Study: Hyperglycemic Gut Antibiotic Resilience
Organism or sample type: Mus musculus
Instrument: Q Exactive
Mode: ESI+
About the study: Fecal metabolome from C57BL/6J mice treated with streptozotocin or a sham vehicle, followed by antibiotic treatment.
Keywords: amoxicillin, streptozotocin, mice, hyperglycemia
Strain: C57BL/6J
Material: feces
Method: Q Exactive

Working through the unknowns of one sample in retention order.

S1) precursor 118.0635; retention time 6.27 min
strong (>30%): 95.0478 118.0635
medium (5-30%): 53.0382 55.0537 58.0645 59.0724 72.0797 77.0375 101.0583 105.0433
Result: Low-mass fragments fit 55.0537 C4H7+, 53.0382 C4H5+. No formula scored well. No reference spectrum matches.

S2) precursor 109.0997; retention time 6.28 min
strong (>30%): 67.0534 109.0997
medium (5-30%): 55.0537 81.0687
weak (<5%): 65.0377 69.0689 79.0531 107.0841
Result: Neutral losses: C2H4 to 81.0687, C3H6 to 67.0534. Low-mass fragments fit 55.0537 C4H7+. No formula scored well. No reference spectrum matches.

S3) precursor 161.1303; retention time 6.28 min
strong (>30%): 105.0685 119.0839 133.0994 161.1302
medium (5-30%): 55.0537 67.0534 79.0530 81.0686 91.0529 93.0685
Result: Neutral losses: C2H4 to 133.0994, C3H6 to 119.0839, C4H8 to 105.0685, C5H8 to 93.0685. Low-mass fragments fit 55.0537 C4H7+. No formula scored well. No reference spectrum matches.

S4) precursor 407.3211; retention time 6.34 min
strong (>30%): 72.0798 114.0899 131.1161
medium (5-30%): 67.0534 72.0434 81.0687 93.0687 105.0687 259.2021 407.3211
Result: Low-mass fragments fit 67.0534 C5H7+. No formula scored well. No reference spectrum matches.

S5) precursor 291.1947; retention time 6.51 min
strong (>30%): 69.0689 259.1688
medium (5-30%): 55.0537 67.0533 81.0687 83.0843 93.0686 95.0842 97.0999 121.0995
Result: Neutral losses: CH4O to 259.1688. Low-mass fragments fit 55.0537 C4H7+. No formula scored well. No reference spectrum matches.

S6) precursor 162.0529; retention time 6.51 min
strong (>30%): 162.0526 [precursor]
medium (5-30%): 116.0479 [C6H7NNa+ loss of CH2O2] 134.0582 [C6H9NNaO+ loss of CO] 144.0425 [C7H7NNaO+ loss of H2O]
weak (<5%): 89.0375 91.0530 116.9707 119.9339 134.1041 141.0500
Result: C7H9NNaO2+; most likely C7H9NO2 as [M+Na]+. No structure assigned.

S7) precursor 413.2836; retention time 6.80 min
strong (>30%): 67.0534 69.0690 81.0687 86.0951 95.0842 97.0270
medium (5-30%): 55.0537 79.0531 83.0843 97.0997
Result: Low-mass fragments fit 67.0534 C5H7+, 55.0537 C4H7+. No formula scored well. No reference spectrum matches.

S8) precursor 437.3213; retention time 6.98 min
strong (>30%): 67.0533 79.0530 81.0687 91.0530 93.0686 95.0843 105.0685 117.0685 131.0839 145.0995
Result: No formula scored well. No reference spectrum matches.

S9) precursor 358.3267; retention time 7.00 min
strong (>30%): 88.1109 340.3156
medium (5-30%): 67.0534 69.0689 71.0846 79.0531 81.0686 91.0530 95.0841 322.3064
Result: Neutral losses: H2O to 340.3156, 2 H2O to 322.3064. Low-mass fragments fit 67.0534 C5H7+. No formula scored well. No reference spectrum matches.

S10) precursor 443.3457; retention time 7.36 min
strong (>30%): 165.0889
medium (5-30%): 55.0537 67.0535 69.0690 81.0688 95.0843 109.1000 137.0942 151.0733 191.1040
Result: Low-mass fragments fit 67.0535 C5H7+, 55.0537 C4H7+. No formula scored well. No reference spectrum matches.

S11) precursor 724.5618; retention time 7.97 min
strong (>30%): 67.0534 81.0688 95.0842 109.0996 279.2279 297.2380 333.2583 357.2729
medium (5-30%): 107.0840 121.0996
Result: Low-mass fragments fit 67.0534 C5H7+. No formula scored well. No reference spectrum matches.

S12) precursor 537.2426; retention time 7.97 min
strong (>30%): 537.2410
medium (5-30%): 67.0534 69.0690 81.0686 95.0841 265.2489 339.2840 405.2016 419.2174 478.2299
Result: Neutral losses: C5H8O4 to 405.2016. Low-mass fragments fit 67.0534 C5H7+. No formula scored well. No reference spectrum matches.

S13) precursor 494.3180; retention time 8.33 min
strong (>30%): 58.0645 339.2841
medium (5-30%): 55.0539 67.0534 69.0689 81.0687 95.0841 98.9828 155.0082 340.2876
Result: Low-mass fragments fit 67.0534 C5H7+, 58.0645 C3H8N+, 55.0539 C4H7+. No formula scored well. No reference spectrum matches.

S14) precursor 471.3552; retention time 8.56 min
strong (>30%): 70.0642 [C4H8N+]
medium (5-30%): 98.9827 118.0669 299.2537 453.3443 [C24H45N4O4+ loss of H2O]
weak (<5%): 57.0693 71.0846 90.0358 308.2898 336.2853
Result: Tentative composition C24H47N4O5+.

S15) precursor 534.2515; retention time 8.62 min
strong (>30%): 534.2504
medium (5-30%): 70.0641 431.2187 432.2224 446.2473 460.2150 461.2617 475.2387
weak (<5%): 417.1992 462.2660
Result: No formula scored well. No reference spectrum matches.

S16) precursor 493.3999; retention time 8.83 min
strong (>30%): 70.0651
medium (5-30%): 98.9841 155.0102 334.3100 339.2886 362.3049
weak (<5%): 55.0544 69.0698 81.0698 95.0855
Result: Low-mass fragments fit 70.0651 C4H8N+. Often a marker: 70.0651 (proline immonium); isomers are possible. Tentative formulas, best first: C29H53N2O4+, score 0.29. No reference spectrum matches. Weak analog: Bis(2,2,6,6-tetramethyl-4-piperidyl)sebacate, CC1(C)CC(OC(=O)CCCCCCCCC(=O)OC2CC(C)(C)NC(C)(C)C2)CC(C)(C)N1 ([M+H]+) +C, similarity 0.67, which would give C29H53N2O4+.
